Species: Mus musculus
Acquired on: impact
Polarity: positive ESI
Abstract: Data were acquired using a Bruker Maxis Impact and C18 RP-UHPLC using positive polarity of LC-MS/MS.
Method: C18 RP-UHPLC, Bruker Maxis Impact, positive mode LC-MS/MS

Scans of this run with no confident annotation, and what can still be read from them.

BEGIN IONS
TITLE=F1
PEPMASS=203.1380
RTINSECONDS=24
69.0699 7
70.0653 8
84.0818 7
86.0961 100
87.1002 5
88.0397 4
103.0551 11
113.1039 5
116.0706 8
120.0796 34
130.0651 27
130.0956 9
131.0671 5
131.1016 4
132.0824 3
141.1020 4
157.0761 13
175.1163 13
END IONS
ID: C9H19N2O3+; most likely C9H18N2O3 as [M+H]+. No structure assigned. Class: Carboxylic acids and derivatives. Confidence 0.82.
Peak assignments: 69.0699 = C5H9+; 70.0653 = C4H8N+; 86.0961 = C5H12N+; 88.0397 = C3H6NO2+; 116.0706 = C5H10NO2+ (C4H9NO lost); 141.1020 = C7H13N2O+ (C2H6O2 lost)

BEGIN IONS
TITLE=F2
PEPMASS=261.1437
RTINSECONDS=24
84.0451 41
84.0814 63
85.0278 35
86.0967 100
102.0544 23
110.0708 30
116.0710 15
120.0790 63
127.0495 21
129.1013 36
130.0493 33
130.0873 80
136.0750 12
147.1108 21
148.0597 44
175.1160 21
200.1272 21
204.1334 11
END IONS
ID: C11H21N2O5+; most likely C11H20N2O5 as [M+H]+. No structure assigned. Class: Carboxylic acids and derivatives. Confidence 0.71.
Peak assignments: 85.0278 = C4H5O2+; 86.0967 = C5H12N+; 102.0544 = C4H8NO2+; 127.0495 = C5H7N2O2+; 129.1013 = C6H13N2O+; 130.0493 = C5H8NO3+; 136.0750 = C8H10NO+; 148.0597 = C5H10NO4+; 200.1272 = C10H18NO3+ (CH3NO2 lost)

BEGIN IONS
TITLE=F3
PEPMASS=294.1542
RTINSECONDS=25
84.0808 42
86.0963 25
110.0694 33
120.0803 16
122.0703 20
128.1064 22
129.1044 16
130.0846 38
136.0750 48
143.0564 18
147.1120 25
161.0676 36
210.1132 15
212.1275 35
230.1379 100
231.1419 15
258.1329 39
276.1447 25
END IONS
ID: Tentatively CC(C)CC(NC(C=O)C(O)C(O)C(O)CO)C(=O)O or a related isomer (C12H23NO7, [M+H]+). Confidence 0.53.
Peak assignments: 84.0808 = C5H10N+; 86.0963 = C5H12N+; 128.1064 = C7H14NO+; 130.0846 = C6H12NO2+; 136.0750 = C8H10NO+; 212.1275 = C11H18NO3+ (CH6O4 lost); 230.1379 = C11H20NO4+ (CH2O2 + H2O lost); 258.1329 = C12H20NO5+ (2 H2O lost)
Possible structures for C12H23NO7 [M+H]+ (probability): CC(C)CC(NC(C=O)C(O)C(O)C(O)CO)C(=O)O: 0.37; CCC(C)C(NC(C=O)C(O)C(O)C(O)CO)C(=O)O (in silico): 0.05; none of these: 0.58

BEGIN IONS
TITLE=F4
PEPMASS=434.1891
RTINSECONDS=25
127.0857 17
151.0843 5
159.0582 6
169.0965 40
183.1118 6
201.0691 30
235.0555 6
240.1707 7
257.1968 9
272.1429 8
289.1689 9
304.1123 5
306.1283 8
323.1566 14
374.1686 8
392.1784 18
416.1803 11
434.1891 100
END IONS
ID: C17H32N5O4S2+; most likely C17H31N5O4S2 as [M+H]+. No structure assigned. Class: Carboxylic acids and derivatives. Confidence 0.84.
Peak assignments: 127.0857 = C6H11N2O+; 151.0843 = C6H9N5+•; 159.0582 = C6H11N2OS+; 169.0965 = C8H13N2O2+; 183.1118 = C9H15N2O2+; 304.1123 = C12H22N3O2S2+; 306.1283 = C12H24N3O2S2+; 434.1891 = precursor

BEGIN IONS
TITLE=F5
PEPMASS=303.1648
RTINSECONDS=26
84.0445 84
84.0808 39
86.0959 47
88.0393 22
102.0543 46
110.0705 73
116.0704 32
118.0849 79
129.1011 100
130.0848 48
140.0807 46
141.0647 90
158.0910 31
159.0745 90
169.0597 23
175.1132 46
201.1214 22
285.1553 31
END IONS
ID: Tentatively Gln-Gly-Val, CC(C)C(NC(=O)CNC(=O)C(N)CCC(N)=O)C(=O)O or a related isomer (C12H22N4O5, [M+H]+). Confidence 0.52.
Peak assignments: 84.0445 = C4H6NO+; 84.0808 = C5H10N+; 86.0959 = C5H12N+; 88.0393 = C3H6NO2+; 102.0543 = C4H8NO2+; 110.0705 = C5H8N3+; 116.0704 = C5H10NO2+; 118.0849 = C5H12NO2+; 129.1011 = C6H13N2O+; 130.0848 = C6H12NO2+; 140.0807 = C6H10N3O+; 141.0647 = C6H9N2O2+; 158.0910 = C6H12N3O2+; 159.0745 = C6H11N2O3+; 169.0597 = C7H9N2O3+; 201.1214 = C9H17N2O3+; 285.1553 = C12H21N4O4+ (H2O lost)
Possible structures for C12H22N4O5 [M+H]+ (probability): Gln-Gly-Val, CC(C)C(NC(=O)CNC(=O)C(N)CCC(N)=O)C(=O)O: 0.52; none of these: 0.48

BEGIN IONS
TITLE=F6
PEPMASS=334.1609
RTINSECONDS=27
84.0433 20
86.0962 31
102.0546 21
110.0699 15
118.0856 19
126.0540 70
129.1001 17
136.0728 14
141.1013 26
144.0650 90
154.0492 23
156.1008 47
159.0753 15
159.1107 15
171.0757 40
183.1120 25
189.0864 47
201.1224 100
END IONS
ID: Tentatively Ser-Glu-Val, CC(C)C(NC(=O)C(CCC(=O)O)NC(=O)C(N)CO)C(=O)O or a related isomer (C13H23N3O7, [M+H]+). Confidence 0.55.
Peak assignments: 84.0433 = C4H6NO+; 86.0962 = C5H12N+; 102.0546 = C4H8NO2+; 110.0699 = C5H8N3+; 118.0856 = C5H12NO2+; 126.0540 = C6H8NO2+; 141.1013 = C7H13N2O+; 144.0650 = C6H10NO3+; 154.0492 = C7H8NO3+; 156.1008 = C8H14NO2+; 159.0753 = C6H11N2O3+; 171.0757 = C7H11N2O3+; 183.1120 = C9H15N2O2+; 189.0864 = C7H13N2O4+; 201.1224 = C9H17N2O3+
Possible structures for C13H23N3O7 [M+H]+ (probability): Ser-Glu-Val, CC(C)C(NC(=O)C(CCC(=O)O)NC(=O)C(N)CO)C(=O)O: 0.55; Glu-Ser-Val, CC(C)C(NC(=O)C(CO)NC(=O)C(N)CCC(=O)O)C(=O)O: 0.04; none of these: 0.41

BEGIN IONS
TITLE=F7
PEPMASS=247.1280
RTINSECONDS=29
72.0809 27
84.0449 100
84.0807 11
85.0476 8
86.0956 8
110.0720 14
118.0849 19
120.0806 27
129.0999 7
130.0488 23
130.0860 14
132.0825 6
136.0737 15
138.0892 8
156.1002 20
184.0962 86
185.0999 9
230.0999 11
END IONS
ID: C10H19N2O5+; most likely C10H18N2O5 as [M+H]+. No structure assigned. Class: Carboxylic acids and derivatives. Confidence 0.97.
Peak assignments: 72.0809 = C4H10N+; 84.0807 = C5H10N+; 86.0956 = C5H12N+; 118.0849 = C5H12NO2+; 130.0488 = C5H8NO3+; 130.0860 = C6H12NO2+; 156.1002 = C8H14NO2+ (C2H5NO3 lost); 184.0962 = C9H14NO3+ (CH5NO2 lost); 230.0999 = C10H16NO5+ (NH3 lost)
Possible structures for C10H18N2O5 [M+H]+ (probability): gamma-glutamylvaline, CC(C)C(NC(=O)CCC(N)C(=O)O)C(=O)O: 0.45; 2-amino-5-[[(1S)-1-carboxybutyl]amino]-5-oxopentanoic acid, CCCC(NC(=O)CCC(N)C(=O)O)C(=O)O: 0.05; none of these: 0.50

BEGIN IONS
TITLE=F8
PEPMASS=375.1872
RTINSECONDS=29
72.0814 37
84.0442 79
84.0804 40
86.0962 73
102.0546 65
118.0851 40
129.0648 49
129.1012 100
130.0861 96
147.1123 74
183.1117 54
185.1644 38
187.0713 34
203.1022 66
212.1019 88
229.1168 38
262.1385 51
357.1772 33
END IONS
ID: C15H27N4O7+; most likely C15H26N4O7 as [M+H]+. No structure assigned. A better scan would help confirm this. Confidence 0.80.
Peak assignments: 84.0442 = C4H6NO+; 84.0804 = C5H10N+; 86.0962 = C5H12N+; 102.0546 = C4H8NO2+; 118.0851 = C5H12NO2+; 129.0648 = C5H9N2O2+; 129.1012 = C6H13N2O+; 130.0861 = C6H12NO2+; 147.1123 = C6H15N2O2+; 183.1117 = C9H15N2O2+; 185.1644 = C10H21N2O+; 203.1022 = C8H15N2O4+; 212.1019 = C9H14N3O3+; 229.1168 = C10H17N2O4+; 262.1385 = C10H20N3O5+
Possible structures for C15H26N4O7 [M+H]+ (probability): Gln-Glu-Val, CC(C)C(NC(=O)C(CCC(=O)O)NC(=O)C(N)CCC(N)=O)C(=O)O: 0.11; Glu-Gln-Val, CC(C)C(NC(=O)C(CCC(N)=O)NC(=O)C(N)CCC(=O)O)C(=O)O: 0.06; none of these: 0.83
